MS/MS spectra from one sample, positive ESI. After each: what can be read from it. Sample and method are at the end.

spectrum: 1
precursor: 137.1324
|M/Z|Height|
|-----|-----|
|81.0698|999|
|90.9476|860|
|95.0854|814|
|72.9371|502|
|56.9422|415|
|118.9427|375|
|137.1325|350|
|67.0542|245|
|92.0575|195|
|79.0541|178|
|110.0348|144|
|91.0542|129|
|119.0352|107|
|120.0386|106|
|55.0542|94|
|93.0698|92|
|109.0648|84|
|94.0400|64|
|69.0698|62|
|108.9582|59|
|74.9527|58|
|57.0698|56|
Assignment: Ion formula C10H17+; adduct and structure open. The spectrum may be mixed. Observed at 131 s. CE 35.

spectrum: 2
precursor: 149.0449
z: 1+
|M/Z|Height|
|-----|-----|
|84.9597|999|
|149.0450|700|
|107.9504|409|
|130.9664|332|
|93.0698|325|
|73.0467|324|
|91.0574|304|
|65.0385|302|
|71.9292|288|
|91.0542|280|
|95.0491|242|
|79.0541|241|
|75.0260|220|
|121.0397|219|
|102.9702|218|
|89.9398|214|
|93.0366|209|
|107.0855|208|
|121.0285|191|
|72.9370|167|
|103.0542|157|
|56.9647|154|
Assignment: Best ion formula, uncertain: C5H9O5+. The call may need more than this one scan. Much of the strong signal is not assigned to this ion. Observed at 172 s. CE 35.

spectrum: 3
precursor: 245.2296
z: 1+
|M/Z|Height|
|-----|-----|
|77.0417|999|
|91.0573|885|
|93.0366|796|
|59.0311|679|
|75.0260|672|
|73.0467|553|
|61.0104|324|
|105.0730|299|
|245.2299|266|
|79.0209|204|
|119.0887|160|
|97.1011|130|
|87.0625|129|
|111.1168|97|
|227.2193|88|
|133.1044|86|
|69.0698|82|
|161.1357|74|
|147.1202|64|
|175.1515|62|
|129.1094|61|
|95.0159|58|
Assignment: No confident formula. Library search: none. Observed at 177 s. CE 35.

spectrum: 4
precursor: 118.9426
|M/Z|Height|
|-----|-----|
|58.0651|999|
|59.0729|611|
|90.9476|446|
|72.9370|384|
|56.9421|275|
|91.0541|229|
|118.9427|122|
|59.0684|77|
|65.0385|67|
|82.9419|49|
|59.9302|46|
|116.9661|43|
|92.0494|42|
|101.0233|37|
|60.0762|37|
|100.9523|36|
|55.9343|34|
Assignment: Likely iron adduct ion: FeCH3O3+. A better scan would help confirm this. Confidence 0.95. Observed at 209 s. CE 35.

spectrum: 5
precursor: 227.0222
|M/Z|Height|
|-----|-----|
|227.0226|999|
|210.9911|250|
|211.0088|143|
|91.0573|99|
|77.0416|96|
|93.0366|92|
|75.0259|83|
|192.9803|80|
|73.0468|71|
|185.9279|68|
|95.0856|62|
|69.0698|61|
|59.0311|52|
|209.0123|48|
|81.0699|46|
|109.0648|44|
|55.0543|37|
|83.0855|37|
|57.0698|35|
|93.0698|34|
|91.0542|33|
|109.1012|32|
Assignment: Low-mass fragments fit 91.0542 C7H7+, 69.0698 C5H9+, 57.0698 C4H9+, 55.0543 C4H7+. No confident formula. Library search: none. The spectrum may be mixed. Observed at 220 s. CE 35.

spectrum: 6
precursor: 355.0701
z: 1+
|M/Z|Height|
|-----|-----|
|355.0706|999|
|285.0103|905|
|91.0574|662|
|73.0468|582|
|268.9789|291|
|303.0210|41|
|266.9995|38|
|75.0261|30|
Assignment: Likely siloxane background ion. Confidence 0.95. Observed at 224 s. CE 35.

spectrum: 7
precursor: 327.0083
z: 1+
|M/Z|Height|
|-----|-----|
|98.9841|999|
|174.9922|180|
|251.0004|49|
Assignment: Best ion formula, uncertain: C9H19Cl3O4P+. Confidence 0.80. Observed at 308 s. CE 35.
Possible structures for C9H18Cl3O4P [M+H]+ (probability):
  Tris(2-chloropropyl) phosphate, CC(Cl)COP(=O)(OCC(C)Cl)OCC(C)Cl, p=22%
  Tris(1-chloro-2-propyl)phosphate, CC(CCl)OP(=O)(OC(C)CCl)OC(C)CCl, p=17%
  bis(1-chloropropan-2-yl) 2-chloropropyl phosphate, CC(Cl)COP(=O)(OC(C)CCl)OC(C)CCl, p=6%
  1-chloropropan-2-yl bis(2-chloropropyl) phosphate, CC(Cl)COP(=O)(OCC(C)Cl)OC(C)CCl, p=4%
  Tris(3-chloropropyl) phosphate, O=P(OCCCCl)(OCCCCl)OCCCCl, p=4%
  something else, p=47%

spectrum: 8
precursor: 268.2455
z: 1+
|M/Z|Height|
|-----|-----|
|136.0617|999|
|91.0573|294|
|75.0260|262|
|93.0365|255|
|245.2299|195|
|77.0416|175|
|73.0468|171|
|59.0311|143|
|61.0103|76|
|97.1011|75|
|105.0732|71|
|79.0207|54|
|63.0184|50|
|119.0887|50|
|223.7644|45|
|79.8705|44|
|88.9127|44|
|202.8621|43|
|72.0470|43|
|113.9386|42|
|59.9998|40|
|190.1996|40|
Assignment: No confident formula. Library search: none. Observed at 343 s. CE 35.

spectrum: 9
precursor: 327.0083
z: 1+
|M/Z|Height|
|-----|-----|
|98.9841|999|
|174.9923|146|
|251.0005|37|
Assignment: Best ion formula, uncertain: C9H19Cl3O4P+. Class: Organic phosphoric acids and derivatives. Confidence 0.88. Observed at 351 s. CE 35.
Possible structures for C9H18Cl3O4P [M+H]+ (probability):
  Tris(1-chloro-2-propyl)phosphate, CC(CCl)OP(=O)(OC(C)CCl)OC(C)CCl, p=30%
  Tris(2-chloropropyl) phosphate, CC(Cl)COP(=O)(OCC(C)Cl)OCC(C)Cl, p=4%
  something else, p=66%

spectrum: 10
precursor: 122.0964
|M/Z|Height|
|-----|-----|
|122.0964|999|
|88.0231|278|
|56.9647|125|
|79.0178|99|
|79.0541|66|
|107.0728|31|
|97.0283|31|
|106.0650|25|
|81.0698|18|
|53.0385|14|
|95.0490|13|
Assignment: Likely formula C8H11N ([M+H]+, ion C8H12N+). Observed at 354 s. CE 35.

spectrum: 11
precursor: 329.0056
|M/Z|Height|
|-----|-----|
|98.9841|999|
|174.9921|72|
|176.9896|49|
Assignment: Best ion formula, uncertain: C9H19Cl3O4P+. The selected precursor is its M+2 isotope peak. Confidence 0.75. Observed at 358 s. CE 35.

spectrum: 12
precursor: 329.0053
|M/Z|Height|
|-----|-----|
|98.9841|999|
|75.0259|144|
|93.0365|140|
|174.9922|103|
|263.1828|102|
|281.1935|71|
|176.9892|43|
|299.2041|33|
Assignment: Best ion formula, uncertain: C9H19Cl3O4P+. The selected precursor is its M+2 isotope peak. Confidence 0.73. Observed at 403 s. CE 35.

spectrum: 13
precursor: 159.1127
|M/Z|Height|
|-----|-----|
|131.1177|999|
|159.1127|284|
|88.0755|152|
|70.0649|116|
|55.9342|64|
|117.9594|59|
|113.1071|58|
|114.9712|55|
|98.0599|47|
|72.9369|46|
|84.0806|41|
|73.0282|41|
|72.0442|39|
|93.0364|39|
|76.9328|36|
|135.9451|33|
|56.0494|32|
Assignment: Likely 4-(2-hydroxyethyl)piperazine-1-carbaldehyde, O=CN1CCN(CCO)CC1 (C7H14N2O2, [M+H]+). Class: Diazinanes. Confidence 0.72. The spectrum may be mixed. Observed at 483 s. CE 35.
Peak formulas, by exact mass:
  159.1127 = C7H15N2O2+ precursor
  131.1177 = C6H15N2O+
  113.1071 = C6H13N2+
  98.0599 = C5H8NO+
  88.0755 = C4H10NO+
  84.0806 = C5H10N+
  73.0282 = C3H5O2+
  70.0649 = C4H8N+
Possible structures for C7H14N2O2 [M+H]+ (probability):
  4-(2-hydroxyethyl)piperazine-1-carbaldehyde, O=CN1CCN(CCO)CC1, p=72%
  1-(2-hydroxyethyl)-3-methylpiperazin-2-one, CC1NCCN(CCO)C1=O, p=3%
  something else, p=25%

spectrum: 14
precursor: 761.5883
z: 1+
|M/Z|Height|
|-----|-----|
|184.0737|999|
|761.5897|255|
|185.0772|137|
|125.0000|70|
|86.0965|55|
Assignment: Likely the lipid PC 34:1 (C42H82NO8P, [M+H]+). The selected precursor is its M+1 isotope peak. Confidence 0.87. Observed at 575 s. CE 35.

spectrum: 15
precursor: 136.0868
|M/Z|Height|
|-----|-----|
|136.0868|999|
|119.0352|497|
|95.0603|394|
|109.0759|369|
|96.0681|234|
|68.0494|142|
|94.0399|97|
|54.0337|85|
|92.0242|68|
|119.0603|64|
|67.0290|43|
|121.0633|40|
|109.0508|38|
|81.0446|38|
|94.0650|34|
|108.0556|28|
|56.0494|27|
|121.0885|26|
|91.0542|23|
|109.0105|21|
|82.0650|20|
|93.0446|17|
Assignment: Ion formula C7H10N3+; adduct and structure open. Confidence 0.99. The spectrum may be mixed. Observed at 619 s. CE 35.
Peak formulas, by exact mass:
  136.0868 = C7H10N3+ precursor
  119.0603 = C7H7N2+
  109.0759 = C6H9N2+
  108.0556 = C5H6N3+
  95.0603 = C5H7N2+
  94.0650 = C6H8N+
  94.0399 = C4H4N3+
  92.0242 = C4H2N3+
  82.0650 = C5H8N+
  81.0446 = C4H5N2+
  68.0494 = C4H6N+
  67.0290 = C3H3N2+
  56.0494 = C3H6N+
  54.0337 = C3H4N+

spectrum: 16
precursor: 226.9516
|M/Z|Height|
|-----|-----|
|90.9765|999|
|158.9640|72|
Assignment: Likely salt cluster ion: C3H3O6Na4+. Confidence 0.97. Observed at 720 s. CE 35.

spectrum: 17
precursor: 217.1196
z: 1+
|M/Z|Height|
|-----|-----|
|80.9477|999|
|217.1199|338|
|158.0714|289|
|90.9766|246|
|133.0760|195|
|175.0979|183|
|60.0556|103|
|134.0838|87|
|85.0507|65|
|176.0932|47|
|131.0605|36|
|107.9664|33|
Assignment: Ion formula C10H13N6+; adduct and structure open. A better scan would help confirm this. Much of the strong signal is not assigned to this ion. Observed at 720 s. CE 35.

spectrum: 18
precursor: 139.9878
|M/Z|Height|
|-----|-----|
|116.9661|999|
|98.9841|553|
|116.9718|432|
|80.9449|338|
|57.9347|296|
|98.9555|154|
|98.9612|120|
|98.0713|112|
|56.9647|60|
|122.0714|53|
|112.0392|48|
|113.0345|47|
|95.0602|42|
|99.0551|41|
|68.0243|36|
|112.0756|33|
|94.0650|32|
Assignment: Likely inorganic or metal-containing ion. Confidence 0.80. The spectrum may be mixed. Observed at 757 s. CE 35.

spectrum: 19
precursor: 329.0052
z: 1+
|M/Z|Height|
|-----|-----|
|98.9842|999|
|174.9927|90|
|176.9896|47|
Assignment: Likely inorganic or metal-containing ion. Confidence 0.80. Observed at 794 s. CE 35.

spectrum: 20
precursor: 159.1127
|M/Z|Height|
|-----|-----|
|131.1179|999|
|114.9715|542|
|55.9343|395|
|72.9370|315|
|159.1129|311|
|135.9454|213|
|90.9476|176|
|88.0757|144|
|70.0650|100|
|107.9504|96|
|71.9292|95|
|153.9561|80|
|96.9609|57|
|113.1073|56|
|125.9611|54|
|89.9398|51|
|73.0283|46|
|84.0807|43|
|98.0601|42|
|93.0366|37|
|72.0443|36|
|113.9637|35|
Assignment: Tentatively 4-(2-hydroxyethyl)piperazine-1-carbaldehyde, O=CN1CCN(CCO)CC1 or a related isomer (C7H14N2O2, [M+H]+). Much of the strong signal is not assigned to this ion. The spectrum may be mixed. Observed at 839 s. CE 35.

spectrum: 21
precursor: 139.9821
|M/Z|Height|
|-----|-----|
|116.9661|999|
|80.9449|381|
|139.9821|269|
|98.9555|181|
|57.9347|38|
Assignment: Likely inorganic or metal-containing ion. Confidence 0.80. Observed at 839 s. CE 35.

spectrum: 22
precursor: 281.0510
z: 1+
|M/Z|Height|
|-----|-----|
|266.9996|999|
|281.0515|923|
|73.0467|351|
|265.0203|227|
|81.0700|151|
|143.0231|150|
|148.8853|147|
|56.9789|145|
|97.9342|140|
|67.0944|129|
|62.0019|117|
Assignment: Likely siloxane background ion. Confidence 0.95. Observed at 887 s. CE 35.

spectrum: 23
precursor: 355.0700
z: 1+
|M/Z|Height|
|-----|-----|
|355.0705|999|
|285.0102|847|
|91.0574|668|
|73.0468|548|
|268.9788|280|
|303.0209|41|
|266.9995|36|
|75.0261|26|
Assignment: Likely siloxane background ion. Confidence 0.95. Observed at 888 s. CE 35.

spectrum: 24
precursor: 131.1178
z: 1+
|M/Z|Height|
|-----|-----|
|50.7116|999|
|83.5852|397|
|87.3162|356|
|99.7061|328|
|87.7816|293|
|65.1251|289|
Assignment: Ion formula C6H15N2O+; adduct and structure open. A better scan would help confirm this. Much of the strong signal is not assigned to this ion. Observed at 896 s. CE 35.

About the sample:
Organism or sample type: Homo sapiens
MS platform: Thermo Orbitrap Fusion Lumos Tribrid
Study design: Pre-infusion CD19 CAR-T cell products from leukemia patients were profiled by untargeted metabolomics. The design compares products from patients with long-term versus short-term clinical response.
Material: pre-infusion CD19 CAR-T cells
Method: reversed-phase positive mode
Clinical group: leukemia
Sample: sample source: CAR-T cells; outcome: Long term responders
Study: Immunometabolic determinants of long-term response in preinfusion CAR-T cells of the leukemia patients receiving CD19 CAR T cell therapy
